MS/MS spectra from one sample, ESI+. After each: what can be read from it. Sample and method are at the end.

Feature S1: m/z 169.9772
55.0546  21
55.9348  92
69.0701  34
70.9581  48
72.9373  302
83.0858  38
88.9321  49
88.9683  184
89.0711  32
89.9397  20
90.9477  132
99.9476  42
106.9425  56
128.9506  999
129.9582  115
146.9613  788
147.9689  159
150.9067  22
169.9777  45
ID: Likely inorganic or metal-containing ion. (p = 0.80). Retention time: 170 s.

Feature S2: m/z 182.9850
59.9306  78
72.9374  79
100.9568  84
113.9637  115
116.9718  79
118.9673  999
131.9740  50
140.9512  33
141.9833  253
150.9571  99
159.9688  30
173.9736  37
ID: Likely inorganic or metal-containing ion. (p = 0.80). Retention time: 155 s.

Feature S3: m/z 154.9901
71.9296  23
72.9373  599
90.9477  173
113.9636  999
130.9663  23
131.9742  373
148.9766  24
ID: Likely inorganic or metal-containing ion. (p = 0.80). Retention time: 164 s.

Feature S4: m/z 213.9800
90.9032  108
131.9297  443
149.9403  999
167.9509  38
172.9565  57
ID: Likely inorganic or metal-containing ion. (p = 0.80). Retention time: 171 s.

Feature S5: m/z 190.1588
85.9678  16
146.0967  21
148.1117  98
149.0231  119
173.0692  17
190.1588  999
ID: Main product ions: 148.1117 C10H14N+, 146.0967 C10H12N+. C13H20N+; most likely C13H19N as [M+H]+. No structure assigned. Retention time: 169 s.

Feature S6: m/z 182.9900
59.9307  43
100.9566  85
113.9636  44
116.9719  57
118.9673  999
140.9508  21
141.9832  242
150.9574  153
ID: Likely inorganic or metal-containing ion. (p = 0.80). Retention time: 165 s.

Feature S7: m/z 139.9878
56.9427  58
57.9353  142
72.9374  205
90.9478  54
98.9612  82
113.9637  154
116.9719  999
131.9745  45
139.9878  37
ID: Likely inorganic or metal-containing ion. (p = 0.80). Retention time: 164 s.

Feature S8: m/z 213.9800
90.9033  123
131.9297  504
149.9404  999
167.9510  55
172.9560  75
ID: Likely inorganic or metal-containing ion. (p = 0.80). Retention time: 160 s.

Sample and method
MS platform: Q Exactive
Sample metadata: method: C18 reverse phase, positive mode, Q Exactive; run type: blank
Study: CMI - SEED - Cecum Metabolomics
Tags: rat, cecum, SEED, CMI
Repository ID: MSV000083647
